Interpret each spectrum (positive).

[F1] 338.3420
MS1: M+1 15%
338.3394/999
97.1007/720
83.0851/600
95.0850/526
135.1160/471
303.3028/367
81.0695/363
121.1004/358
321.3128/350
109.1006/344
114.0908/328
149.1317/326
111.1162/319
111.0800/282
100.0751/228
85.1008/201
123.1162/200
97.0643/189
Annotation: C22H44NO+; most likely C22H43NO as [M+H]+. No structure assigned. It comes off at 9.7 min. CE 27.
Peak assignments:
81.0695 = C6H9+
83.0851 = C6H11+
85.1008 = C6H13+
95.0850 = C7H11+
97.0643 = C6H9O+
97.1007 = C7H13+
100.0751 = C5H10NO+
109.1006 = C8H13+
111.0800 = C7H11O+
111.1162 = C8H15+
114.0908 = C6H12NO+
121.1004 = C9H13+
123.1162 = C9H15+
135.1160 = C10H15+
149.1317 = C11H17+
303.3028 = C22H39+
321.3128 = C22H41O+
338.3394 = precursor

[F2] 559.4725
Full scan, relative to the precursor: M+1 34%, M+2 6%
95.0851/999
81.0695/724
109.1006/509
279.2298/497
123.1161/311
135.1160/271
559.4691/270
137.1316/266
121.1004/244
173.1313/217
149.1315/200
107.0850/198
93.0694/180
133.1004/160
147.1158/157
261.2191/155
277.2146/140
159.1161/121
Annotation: Tentative composition C36H63O4+. It comes off at 9.8 min. CE 27.
Peak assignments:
81.0695 = C6H9+
93.0694 = C7H9+
95.0851 = C7H11+
107.0850 = C8H11+
109.1006 = C8H13+
121.1004 = C9H13+
123.1161 = C9H15+
133.1004 = C10H13+
135.1160 = C10H15+
137.1316 = C10H17+
147.1158 = C11H15+
149.1315 = C11H17+
159.1161 = C12H15+
173.1313 = C13H17+
261.2191 = C18H29O+
277.2146 = C18H29O2+
279.2298 = C18H31O2+
559.4691 = precursor

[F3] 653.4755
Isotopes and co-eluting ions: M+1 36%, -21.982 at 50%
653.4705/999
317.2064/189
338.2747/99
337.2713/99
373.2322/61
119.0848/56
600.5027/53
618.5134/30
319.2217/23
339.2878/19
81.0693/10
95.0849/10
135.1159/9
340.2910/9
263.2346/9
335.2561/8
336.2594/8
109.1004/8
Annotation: Tentative composition C39H66NaO6+. It comes off at 9.8 min. CE 27.
Peak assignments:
81.0693 = C6H9+
95.0849 = C7H11+
109.1004 = C8H13+
119.0848 = C9H11+
135.1159 = C10H15+
317.2064 = C18H30NaO3+
319.2217 = C18H32NaO3+
653.4705 = precursor

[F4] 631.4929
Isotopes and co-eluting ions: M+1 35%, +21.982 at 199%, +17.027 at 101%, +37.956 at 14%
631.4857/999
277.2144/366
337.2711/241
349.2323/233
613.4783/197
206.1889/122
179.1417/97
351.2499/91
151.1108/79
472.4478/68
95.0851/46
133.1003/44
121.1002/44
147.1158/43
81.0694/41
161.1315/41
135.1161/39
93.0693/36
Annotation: Tentative composition C39H67O6+. It comes off at 9.8 min. CE 27.
Peak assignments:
81.0694 = C6H9+
93.0693 = C7H9+
95.0851 = C7H11+
121.1002 = C9H13+
133.1003 = C10H13+
135.1161 = C10H15+
147.1158 = C11H15+
151.1108 = C10H15O+
161.1315 = C12H17+
179.1417 = C12H19O+
277.2144 = C18H29O2+
337.2711 = C21H37O3+
351.2499 = C21H35O4+
613.4783 = C39H65O5+
631.4857 = precursor

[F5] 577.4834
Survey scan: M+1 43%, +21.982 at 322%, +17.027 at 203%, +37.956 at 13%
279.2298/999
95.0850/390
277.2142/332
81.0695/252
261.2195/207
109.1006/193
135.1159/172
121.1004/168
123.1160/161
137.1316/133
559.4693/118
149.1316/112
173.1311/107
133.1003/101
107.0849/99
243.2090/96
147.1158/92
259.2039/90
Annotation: Tentative composition C36H65O5+. It comes off at 9.8 min. CE 27.
Peak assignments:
81.0695 = C6H9+
95.0850 = C7H11+
107.0849 = C8H11+
109.1006 = C8H13+
121.1004 = C9H13+
123.1160 = C9H15+
133.1003 = C10H13+
135.1159 = C10H15+
137.1316 = C10H17+
147.1158 = C11H15+
149.1316 = C11H17+
173.1311 = C13H17+
243.2090 = C18H27+
259.2039 = C18H27O+
261.2195 = C18H29O+
277.2142 = C18H29O2+
279.2298 = C18H31O2+
559.4693 = C36H63O4+

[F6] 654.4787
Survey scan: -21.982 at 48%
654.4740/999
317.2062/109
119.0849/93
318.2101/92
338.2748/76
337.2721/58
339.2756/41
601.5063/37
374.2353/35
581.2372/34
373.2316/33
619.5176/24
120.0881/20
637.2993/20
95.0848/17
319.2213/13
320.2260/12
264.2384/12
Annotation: Fragments with one fitting formula: 119.0849 C9H11+, 95.0848 C7H11+. It comes off at 9.8 min. CE 27.

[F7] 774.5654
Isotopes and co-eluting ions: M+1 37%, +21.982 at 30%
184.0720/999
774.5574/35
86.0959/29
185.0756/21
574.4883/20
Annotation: C42H81NO9P+; most likely C42H80NO9P as [M+H]+. No structure assigned. It comes off at 9.8 min. CE 27.
Peak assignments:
184.0720 = C5H15NO4P+
774.5574 = precursor

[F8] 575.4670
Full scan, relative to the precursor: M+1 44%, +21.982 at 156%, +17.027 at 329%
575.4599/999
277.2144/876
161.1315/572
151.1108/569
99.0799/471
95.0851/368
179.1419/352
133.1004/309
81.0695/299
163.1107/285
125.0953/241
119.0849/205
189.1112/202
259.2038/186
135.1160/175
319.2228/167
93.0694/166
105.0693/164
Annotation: Tentative composition C36H63O5+. Another ion of the same compound would help confirm this. It comes off at 9.8 min. CE 27.
Peak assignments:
81.0695 = C6H9+
93.0694 = C7H9+
95.0851 = C7H11+
99.0799 = C6H11O+
105.0693 = C8H9+
119.0849 = C9H11+
125.0953 = C8H13O+
133.1004 = C10H13+
135.1160 = C10H15+
151.1108 = C10H15O+
161.1315 = C12H17+
163.1107 = C11H15O+
179.1419 = C12H19O+
189.1112 = C9H17O4+
259.2038 = C18H27O+
277.2144 = C18H29O2+
319.2228 = C20H31O3+
575.4599 = precursor

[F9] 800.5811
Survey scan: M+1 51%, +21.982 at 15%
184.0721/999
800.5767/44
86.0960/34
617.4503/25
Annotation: Tentatively the lipid PC 36:3;O (C44H82NO9P, [M+H]+). It comes off at 9.8 min. CE 27.
Peak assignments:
184.0721 = C5H15NO4P+
800.5767 = precursor

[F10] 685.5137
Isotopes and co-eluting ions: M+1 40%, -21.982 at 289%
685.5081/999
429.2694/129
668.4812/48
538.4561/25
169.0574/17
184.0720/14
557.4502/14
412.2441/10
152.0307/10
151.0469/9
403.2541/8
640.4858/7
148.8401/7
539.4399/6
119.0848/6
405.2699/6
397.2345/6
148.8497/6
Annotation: C39H70N2NaO6+; most likely C39H70N2O6 as [M+Na]+. No structure assigned. Likely class: Carboxylic acids and derivatives. It comes off at 9.8 min. CE 27.
Ranked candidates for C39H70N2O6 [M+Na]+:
CCCCCC=CCC=CC(CCCCCCC(=O)NC(CCC(N)=O)C(=O)O)OC(=O)CCCCCCCCCCCCCCC (in silico): 0.11
not listed: 0.89
Peak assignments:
119.0848 = C9H11+
151.0469 = C5H8N2NaO2+
152.0307 = C5H7NNaO3+
169.0574 = C5H10N2NaO3+
184.0720 = C10H11NNaO+
397.2345 = C23H34NaO4+
412.2441 = C23H35NNaO4+
429.2694 = C23H38N2NaO4+
640.4858 = C38H67NNaO5+
668.4812 = C39H67NNaO6+
685.5081 = precursor

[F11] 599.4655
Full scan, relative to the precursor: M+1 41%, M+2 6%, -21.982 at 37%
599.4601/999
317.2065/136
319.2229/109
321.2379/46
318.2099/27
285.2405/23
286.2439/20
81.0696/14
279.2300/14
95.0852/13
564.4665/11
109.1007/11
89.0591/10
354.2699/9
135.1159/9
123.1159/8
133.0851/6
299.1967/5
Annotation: Tentative composition C36H64NaO5+. Another ion of the same compound would help confirm this. It comes off at 9.8 min. CE 27.
Peak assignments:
81.0696 = C6H9+
95.0852 = C7H11+
109.1007 = C8H13+
123.1159 = C9H15+
135.1159 = C10H15+
285.2405 = C17H33O3+
317.2065 = C18H30NaO3+
599.4601 = precursor

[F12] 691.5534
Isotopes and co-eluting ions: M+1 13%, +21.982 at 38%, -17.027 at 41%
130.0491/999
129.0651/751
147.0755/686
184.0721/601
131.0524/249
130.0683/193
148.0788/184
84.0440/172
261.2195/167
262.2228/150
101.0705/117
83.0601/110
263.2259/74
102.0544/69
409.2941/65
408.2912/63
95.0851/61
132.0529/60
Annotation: Fragments with one fitting formula: 130.0491 C5H8NO3+, 102.0544 C4H8NO2+, 101.0705 C4H9N2O+, 95.0851 C7H11+, 84.0440 C4H6NO+, 83.0601 C4H7N2+. Commonly read as 84.0440 (glutamate or glutamine fragment), though other structures fit. It comes off at 9.8 min. CE 27.

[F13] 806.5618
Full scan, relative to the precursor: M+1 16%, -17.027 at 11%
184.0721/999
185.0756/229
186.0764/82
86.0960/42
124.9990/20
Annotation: Likely the lipid PC 38:7 (C46H78NO8P, [M+H]+). What was isolated is the M+2 isotope of that ion. It comes off at 9.9 min. CE 27.

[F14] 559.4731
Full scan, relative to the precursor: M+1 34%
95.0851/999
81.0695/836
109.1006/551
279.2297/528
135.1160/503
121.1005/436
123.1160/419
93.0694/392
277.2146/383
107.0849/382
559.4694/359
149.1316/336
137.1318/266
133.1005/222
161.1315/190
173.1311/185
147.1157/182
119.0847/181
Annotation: Tentative composition C36H63O4+. It comes off at 9.9 min. CE 27.
Peak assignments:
81.0695 = C6H9+
93.0694 = C7H9+
95.0851 = C7H11+
107.0849 = C8H11+
109.1006 = C8H13+
119.0847 = C9H11+
121.1005 = C9H13+
123.1160 = C9H15+
133.1005 = C10H13+
135.1160 = C10H15+
137.1318 = C10H17+
147.1157 = C11H15+
149.1316 = C11H17+
161.1315 = C12H17+
173.1311 = C13H17+
277.2146 = C18H29O2+
279.2297 = C18H31O2+
559.4694 = precursor

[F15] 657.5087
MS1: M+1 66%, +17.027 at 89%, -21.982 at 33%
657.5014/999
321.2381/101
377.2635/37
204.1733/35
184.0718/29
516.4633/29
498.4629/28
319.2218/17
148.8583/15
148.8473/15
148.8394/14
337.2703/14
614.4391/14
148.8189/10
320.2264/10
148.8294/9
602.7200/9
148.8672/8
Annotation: Tentative composition C39H70NaO6+. It comes off at 9.9 min. CE 27.
Peak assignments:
319.2218 = C18H32NaO3+
657.5014 = precursor

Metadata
Organism or sample type: Helicoverpa armigera
MS platform: Thermo Fusion Tribrid Orbitrap
Sample: time: early response (0.5-6 h); method: positive mode; medium: artificial diet; treatment: artificial diet with rCanPI-7 protease inhibitor; material: whole larvae; sample source: Early
Study: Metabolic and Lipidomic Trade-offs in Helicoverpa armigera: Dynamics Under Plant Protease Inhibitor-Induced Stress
